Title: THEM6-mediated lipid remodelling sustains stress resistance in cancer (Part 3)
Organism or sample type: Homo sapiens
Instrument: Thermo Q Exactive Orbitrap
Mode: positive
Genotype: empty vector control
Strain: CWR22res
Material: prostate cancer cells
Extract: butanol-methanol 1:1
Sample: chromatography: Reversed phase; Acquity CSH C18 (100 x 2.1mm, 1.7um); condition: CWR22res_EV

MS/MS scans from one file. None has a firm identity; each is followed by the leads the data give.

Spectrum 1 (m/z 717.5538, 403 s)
    [184.0724,100.0] C5H15NO4P+
    [279.7206,8.2]
    [396.3657,8.9]
    [468.2464,10.8]
    [691.9266,9.9]
What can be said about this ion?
Ion C39H78N2O7P+, likely [M+H]+ of C39H77N2O7P; structure open.

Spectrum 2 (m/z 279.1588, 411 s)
    [57.0700,23.7] C4H9+
    [149.0228,100.0] C8H5O3+
    [167.0337,2.4]
    [205.0852,2.1]
Best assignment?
Tentatively Dibutyl phthalate, CCCCOC(=O)c1ccccc1C(=O)OCCCC or a related isomer (C16H22O4, [M+H]+). Class: Benzene and substituted derivatives.
Ranked candidates for C16H22O4 [M+H]+: Dibutyl phthalate, CCCCOC(=O)c1ccccc1C(=O)OCCCC: 0.52 | Diisobutyl phthalate, CC(C)COC(=O)c1ccccc1C(=O)OCC(C)C: 0.15 | other: 0.33

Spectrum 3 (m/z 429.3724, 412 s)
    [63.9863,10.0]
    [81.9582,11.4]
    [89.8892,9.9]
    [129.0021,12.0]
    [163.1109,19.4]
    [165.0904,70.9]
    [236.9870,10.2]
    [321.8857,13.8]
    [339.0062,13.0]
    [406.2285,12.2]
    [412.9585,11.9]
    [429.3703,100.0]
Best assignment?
Best ion formula, uncertain: C29H49O2+.

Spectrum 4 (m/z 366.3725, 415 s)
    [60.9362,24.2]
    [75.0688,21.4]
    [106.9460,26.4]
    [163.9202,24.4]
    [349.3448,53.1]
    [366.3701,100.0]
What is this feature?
Composition C24H48NO+; not identified further.

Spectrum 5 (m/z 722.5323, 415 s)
    [55.0120,4.6]
    [110.9024,5.5]
    [111.8783,5.6]
    [148.8962,6.1]
    [184.0727,100.0] C5H15NO4P+
    [530.3586,7.0]
    [550.5213,7.6]
What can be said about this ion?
Ion C38H77NO9P+, likely [M+H]+ of C38H76NO9P; structure open.

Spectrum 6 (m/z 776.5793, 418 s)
    [61.0936,4.0]
    [99.9489,4.7]
    [143.9288,5.3]
    [184.0724,100.0] C5H15NO4P+
    [254.2231,5.1]
    [330.8553,5.3]
    [776.5706,11.9] C42H83NO9P+ (precursor)
Identity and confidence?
Tentatively the lipid PC 34:1;O (C42H82NO9P, [M+H]+).

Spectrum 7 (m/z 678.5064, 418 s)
    [74.8917,2.7]
    [158.8127,2.9]
    [184.0727,100.0] C5H15NO4P+
    [265.8649,3.9]
    [678.4962,6.7]
What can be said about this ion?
Ion C36H73NO8P+, likely [M+H]+ of C36H72NO8P; structure open. Class: Glycerophospholipids.

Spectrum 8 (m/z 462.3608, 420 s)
    [55.0180,16.1] C3H3O+
    [59.0081,8.1]
    [143.0154,100.0] C6H7O2S+
    [175.0419,26.6] C7H11O3S+
    [433.7709,9.3]
What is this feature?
Best ion formula, uncertain: C25H52NO4S+.

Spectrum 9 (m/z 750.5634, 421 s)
    [53.9665,4.3]
    [71.9103,5.5]
    [90.9517,4.6]
    [184.0727,100.0] C5H15NO4P+
    [187.8449,6.4]
    [192.8847,5.6]
    [197.0516,5.5]
    [199.0631,5.9]
    [394.3687,5.8] C25H48NO2+
    [435.2919,5.3]
    [470.2139,7.0]
    [529.1388,5.8]
    [573.8634,6.5]
    [712.9297,6.1]
Identity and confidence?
Best ion formula, uncertain: C40H81NO9P+.

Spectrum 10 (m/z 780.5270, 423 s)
    [55.9027,12.9]
    [56.0576,17.4]
    [264.2676,100.0] C18H34N+
    [302.2530,19.6]
    [520.5106,29.8]
    [524.5357,18.7] C34H70NO2+
    [682.5618,32.1] C40H76NO7+
Annotation?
Ion C40H78NO11S+, likely [M+H]+ of C40H77NO11S; structure open.

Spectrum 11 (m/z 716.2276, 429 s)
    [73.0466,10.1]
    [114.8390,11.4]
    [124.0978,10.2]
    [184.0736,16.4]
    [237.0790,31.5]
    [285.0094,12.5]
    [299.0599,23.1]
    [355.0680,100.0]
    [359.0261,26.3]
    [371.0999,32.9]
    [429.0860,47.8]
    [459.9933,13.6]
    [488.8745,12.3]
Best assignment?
Likely siloxane background ion.

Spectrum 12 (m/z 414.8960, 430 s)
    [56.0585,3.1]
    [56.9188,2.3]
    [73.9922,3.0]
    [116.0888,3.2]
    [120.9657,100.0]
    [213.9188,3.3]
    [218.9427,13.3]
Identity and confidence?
Likely inorganic or metal-containing ion.

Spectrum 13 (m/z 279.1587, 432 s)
    [57.0700,23.4] C4H9+
    [149.0228,100.0] C8H5O3+
    [167.0331,2.4]
    [205.0853,2.3]
What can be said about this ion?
Tentatively Dibutyl phthalate, CCCCOC(=O)c1ccccc1C(=O)OCCCC or a related isomer (C16H22O4, [M+H]+).
Ranked candidates for C16H22O4 [M+H]+: Dibutyl phthalate, CCCCOC(=O)c1ccccc1C(=O)OCCCC: 0.52 | Diisobutyl phthalate, CC(C)COC(=O)c1ccccc1C(=O)OCC(C)C: 0.12 | other: 0.36

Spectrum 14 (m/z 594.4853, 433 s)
    [104.1066,100.0] C5H14NO+
    [189.9527,6.9]
    [275.1764,6.6] C14H28O3P+
    [402.8046,6.7]
    [499.1385,8.8]
    [577.1255,7.1]
    [594.4830,72.1] C32H69NO6P+ (precursor)
Best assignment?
Likely the lipid LPC O-24:0 (C32H68NO6P, [M+H]+).

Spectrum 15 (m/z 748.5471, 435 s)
    [155.8308,7.4]
    [166.8622,7.8]
    [175.0664,7.0]
    [184.0728,100.0] C5H15NO4P+
    [261.9988,9.1]
    [280.8715,9.1]
    [336.1582,8.0]
    [357.4166,7.8]
    [748.5466,11.0] C40H79NO9P+ (precursor)
Annotation?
Ion C40H79NO9P+, likely [M+H]+ of C40H78NO9P; structure open. Class: Glycerophospholipids.
